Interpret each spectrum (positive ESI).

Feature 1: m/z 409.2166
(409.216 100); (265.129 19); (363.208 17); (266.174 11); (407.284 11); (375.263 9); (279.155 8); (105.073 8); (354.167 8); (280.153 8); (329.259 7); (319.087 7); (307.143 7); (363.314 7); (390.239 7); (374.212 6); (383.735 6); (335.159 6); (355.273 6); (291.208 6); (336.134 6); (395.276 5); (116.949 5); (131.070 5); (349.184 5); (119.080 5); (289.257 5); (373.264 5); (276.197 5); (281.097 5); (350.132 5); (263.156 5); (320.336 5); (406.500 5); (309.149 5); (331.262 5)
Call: Neutral losses: CH2O2 to 363.208, SO3 to 329.259, C6H10O4 to 263.156. Tentative formulas, best first: C24H29N2O4+ (score 0.27, explains 53%); C21H33N2O4S+ (score 0.18, explains 57%). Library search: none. RT = 22.4 min

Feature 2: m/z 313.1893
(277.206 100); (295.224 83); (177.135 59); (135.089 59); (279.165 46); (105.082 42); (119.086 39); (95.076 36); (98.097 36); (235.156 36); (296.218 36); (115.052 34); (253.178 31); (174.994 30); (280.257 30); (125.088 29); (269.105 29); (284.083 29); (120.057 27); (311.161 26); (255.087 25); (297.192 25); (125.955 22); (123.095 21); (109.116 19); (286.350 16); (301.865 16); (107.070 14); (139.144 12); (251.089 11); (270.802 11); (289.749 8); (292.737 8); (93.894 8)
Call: Fragments with one fitting formula: 119.086 C9H11+, 107.070 C4H11O3+, 98.097 C6H12N+. No confident formula. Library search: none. RT = 22.3 min

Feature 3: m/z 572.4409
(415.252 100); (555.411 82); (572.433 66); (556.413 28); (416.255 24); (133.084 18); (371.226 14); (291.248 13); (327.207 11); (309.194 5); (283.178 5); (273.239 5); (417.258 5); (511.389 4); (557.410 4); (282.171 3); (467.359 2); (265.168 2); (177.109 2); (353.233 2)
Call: Likely formula C28H58O10 ([M+NH4]+, ion C28H62NO10+). Likely class: Organooxygen compounds. Estimated probability 0.84. RT = 23.2 min.
Chance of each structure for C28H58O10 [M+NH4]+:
49% CCCCCCCCCCOCCOCCOCCOCCOCCOCCOCCOCCOCCO
4% CC(C)CCCCCCCOCCOCCOCCOCCOCCOCCOCCOCCOCCO
47% other
Annotated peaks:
572.433 precursor
555.411 C28H59O10+ (NH3 lost)
415.252 C18H39O10+
371.226 C16H35O9+
291.248 C16H35O4+
273.239 C16H33O3+
133.084 C6H13O3+

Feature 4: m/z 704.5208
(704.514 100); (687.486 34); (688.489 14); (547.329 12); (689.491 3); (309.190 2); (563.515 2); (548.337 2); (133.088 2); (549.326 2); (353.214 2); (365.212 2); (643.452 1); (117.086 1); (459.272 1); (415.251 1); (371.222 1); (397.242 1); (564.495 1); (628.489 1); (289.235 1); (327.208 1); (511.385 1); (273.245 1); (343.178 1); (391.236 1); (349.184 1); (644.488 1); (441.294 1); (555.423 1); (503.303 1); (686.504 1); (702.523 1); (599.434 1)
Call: Tentative composition C34H74NO13+. A better scan would help confirm this. Estimated probability 0.73. RT = 23.0 min.
Chance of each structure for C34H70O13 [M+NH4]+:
34% CCCCCCCCCCOCCOCCOCCOCCOCCOCCOCCOCCOCCOCCOCCOCCO
66% other
Annotated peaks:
704.514 precursor
687.486 C34H71O13+ (NH3 lost)
547.329 C24H51O13+
353.214 C16H33O8+
309.190 C14H29O7+

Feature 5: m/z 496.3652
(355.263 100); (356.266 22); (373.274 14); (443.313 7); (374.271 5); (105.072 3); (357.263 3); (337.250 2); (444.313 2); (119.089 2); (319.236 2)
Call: Ion formula C28H50NO6+; adduct and structure open. Some main peaks are unassigned, so the spectrum may be mixed. RT = 22.8 min

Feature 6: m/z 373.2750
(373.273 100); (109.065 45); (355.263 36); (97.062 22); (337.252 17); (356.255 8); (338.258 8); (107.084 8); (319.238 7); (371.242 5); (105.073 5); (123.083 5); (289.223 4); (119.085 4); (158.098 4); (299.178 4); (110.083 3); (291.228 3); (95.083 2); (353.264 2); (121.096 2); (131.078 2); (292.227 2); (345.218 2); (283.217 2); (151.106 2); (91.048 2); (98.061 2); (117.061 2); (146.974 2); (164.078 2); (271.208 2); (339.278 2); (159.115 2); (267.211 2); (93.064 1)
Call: Likely formula C24H36O3 ([M+H]+, ion C24H37O3+). Likely class: Steroids and steroid derivatives. Estimated probability 0.83. RT = 22.8 min.
Chance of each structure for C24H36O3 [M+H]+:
6% CC(=O)OCC(C)C1CCC2C3CCC4=CC(=O)CCC4(C)C3CCC12C
4% CCC1CCC2C3C(C(C)C(=O)O)CC4=CC(=O)CCC4(C)C3CCC12C
3% CCC1CC2C3CCC4=CC(=O)CCC4(C)C3CCC2(C)C1CCC(=O)O
87% other
Annotated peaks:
373.273 precursor
355.263 C24H35O2+ (H2O lost)
337.252 C24H33O+ (2 H2O lost)
319.238 C24H31+ (3 H2O lost)
291.228 C19H31O2+ (C5H6O lost)
119.085 C9H11+
109.065 C7H9O+
107.084 C8H11+

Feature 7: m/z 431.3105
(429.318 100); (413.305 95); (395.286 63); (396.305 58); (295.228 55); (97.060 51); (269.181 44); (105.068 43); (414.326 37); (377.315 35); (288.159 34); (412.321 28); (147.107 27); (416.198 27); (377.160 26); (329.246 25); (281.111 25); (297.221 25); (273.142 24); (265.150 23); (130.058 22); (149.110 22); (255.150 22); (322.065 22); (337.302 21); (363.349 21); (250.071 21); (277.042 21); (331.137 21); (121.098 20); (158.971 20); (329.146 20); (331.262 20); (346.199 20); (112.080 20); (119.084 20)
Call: Tentative composition C22H43N2O6+. The call may need more than this one scan. RT = 22.3 min

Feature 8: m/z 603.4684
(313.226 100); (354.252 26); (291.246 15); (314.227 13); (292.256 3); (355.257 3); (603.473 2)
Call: Tentative composition C36H60N4NaO2+. Estimated probability 0.63. RT = 23.2 min

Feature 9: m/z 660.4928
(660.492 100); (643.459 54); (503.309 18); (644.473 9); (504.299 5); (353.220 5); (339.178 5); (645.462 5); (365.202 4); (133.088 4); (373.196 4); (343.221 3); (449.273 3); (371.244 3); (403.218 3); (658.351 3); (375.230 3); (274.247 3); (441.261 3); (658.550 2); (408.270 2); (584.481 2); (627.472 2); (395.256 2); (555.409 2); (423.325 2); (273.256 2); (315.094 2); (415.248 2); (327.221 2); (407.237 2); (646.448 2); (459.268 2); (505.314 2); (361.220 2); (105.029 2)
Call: Likely formula C32H66O12 ([M+NH4]+, ion C32H70NO12+). Likely class: Organooxygen compounds. A better scan would help confirm this. Estimated probability 0.71. RT = 23.0 min.
Chance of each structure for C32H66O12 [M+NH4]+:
36% CCCCCCCCCCOCCOCCOCCOCCOCCOCCOCCOCCOCCOCCOCCO
64% other
Annotated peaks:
660.492 precursor
643.459 C32H67O12+ (NH3 lost)
504.299 C21H46NO12+
503.309 C22H47O12+
403.218 C16H35O11+
343.221 C22H31O3+
339.178 C18H27O6+

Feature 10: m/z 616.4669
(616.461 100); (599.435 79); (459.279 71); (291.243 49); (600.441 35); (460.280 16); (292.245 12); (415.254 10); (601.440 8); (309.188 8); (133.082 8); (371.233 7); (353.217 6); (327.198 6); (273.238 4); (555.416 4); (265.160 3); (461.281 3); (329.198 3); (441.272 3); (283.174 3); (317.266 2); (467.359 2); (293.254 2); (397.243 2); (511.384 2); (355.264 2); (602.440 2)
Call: Likely formula C30H62O11 ([M+NH4]+, ion C30H66NO11+). Likely class: Organooxygen compounds. A better scan would help confirm this. Estimated probability 0.83. RT = 23.2 min.
Chance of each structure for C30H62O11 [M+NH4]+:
43% CCCCCCCCCCOCCOCCOCCOCCOCCOCCOCCOCCOCCOCCO
57% other
Annotated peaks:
616.461 precursor
599.435 C30H63O11+ (NH3 lost)
459.279 C20H43O11+
415.254 C18H39O10+
327.198 C14H31O8+
309.188 C14H29O7+
265.160 C12H25O6+

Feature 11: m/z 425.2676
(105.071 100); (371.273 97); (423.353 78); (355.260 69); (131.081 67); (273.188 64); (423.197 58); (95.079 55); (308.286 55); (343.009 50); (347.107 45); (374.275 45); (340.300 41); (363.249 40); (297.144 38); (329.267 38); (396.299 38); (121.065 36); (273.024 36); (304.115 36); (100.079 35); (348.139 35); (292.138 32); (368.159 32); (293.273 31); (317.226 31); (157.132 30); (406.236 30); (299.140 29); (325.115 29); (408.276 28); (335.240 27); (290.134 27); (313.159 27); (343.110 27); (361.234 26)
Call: Tentative composition C25H38NaO4+. Another ion of the same compound would help confirm this. RT = 22.6 min

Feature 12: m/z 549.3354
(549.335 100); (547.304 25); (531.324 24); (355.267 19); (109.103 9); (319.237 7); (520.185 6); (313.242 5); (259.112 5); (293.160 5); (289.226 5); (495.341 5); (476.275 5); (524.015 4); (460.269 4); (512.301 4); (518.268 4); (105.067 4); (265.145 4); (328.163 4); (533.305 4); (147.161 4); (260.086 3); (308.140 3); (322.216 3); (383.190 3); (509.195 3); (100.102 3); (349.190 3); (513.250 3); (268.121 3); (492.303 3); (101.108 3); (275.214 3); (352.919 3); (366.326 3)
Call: Neutral losses: H2O to 531.324. Fragments with one fitting formula: 147.161 C6H19N4+, 101.108 C5H13N2+. No confident formula. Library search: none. RT = 22.8 min

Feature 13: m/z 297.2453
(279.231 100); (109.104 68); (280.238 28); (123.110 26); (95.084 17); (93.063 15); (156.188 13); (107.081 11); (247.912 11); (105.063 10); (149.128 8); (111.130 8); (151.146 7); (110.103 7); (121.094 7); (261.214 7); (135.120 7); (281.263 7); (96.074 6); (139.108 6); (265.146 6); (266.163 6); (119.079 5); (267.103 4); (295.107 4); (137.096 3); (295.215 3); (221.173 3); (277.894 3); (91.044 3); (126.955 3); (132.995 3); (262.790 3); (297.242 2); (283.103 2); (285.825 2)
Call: Likely formula C18H32O3 ([M+H]+, ion C18H33O3+). Estimated probability 0.81. RT = 22.7 min.
Annotated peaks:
297.242 precursor
279.231 C18H31O2+ (H2O lost)
151.146 C11H19+
95.084 C7H11+

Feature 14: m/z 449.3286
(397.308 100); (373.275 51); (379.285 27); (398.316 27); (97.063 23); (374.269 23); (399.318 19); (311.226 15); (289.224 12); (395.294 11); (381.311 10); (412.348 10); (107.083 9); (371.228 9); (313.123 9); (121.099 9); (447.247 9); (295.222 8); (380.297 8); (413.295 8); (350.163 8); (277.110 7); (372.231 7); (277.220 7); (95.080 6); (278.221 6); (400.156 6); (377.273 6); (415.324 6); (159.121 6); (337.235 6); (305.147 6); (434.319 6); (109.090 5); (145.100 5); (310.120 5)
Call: Tentative composition C27H45O5+. RT = 22.8 min

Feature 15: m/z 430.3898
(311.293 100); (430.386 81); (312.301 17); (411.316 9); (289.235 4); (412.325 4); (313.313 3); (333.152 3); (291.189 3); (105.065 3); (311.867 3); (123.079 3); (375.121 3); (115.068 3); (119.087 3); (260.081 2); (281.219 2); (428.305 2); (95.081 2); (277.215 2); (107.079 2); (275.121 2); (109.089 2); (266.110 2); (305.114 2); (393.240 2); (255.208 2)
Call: Tentatively bis(2-hydroxyethyl)-methyl-(2-octadecanoyloxyethyl)azanium, CCCCCCCCCCCCCCCCCC(=O)OCC[N+](C)(CCO)CCO or a related isomer (C25H52NO4, [M]+). A better scan would help confirm this. Estimated probability 0.52. RT = 22.6 min.
Chance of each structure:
52% bis(2-hydroxyethyl)-methyl-(2-octadecanoyloxyethyl)azanium, CCCCCCCCCCCCCCCCCC(=O)OCC[N+](C)(CCO)CCO as [M]+
3% 2-(2-prop-2-enoxyethoxy)ethyl octadecanoate, C=CCOCCOCCOC(=O)CCCCCCCCCCCCCCCCC as [M+NH4]+
3% 2-[2-[2-(methylamino)ethoxy]ethoxy]ethyl octadecanoate, CCCCCCCCCCCCCCCCCC(=O)OCCOCCOCCNC as [M+H]+
42% other
Annotated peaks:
430.386 precursor
311.293 C20H39O2+
289.235 C16H33O4+

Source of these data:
Sample origin: Streptomyces
Acquired on: micrOTOF-Q II
Preparation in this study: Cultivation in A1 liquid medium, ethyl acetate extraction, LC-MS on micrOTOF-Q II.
Sample: method: micrOTOF-Q II; strain: BRB-033; medium: A1 liquid medium; extract: ethyl acetate; material: bacterial culture extract
Dataset: Marine Bacteria from Sao / Brazil
Repository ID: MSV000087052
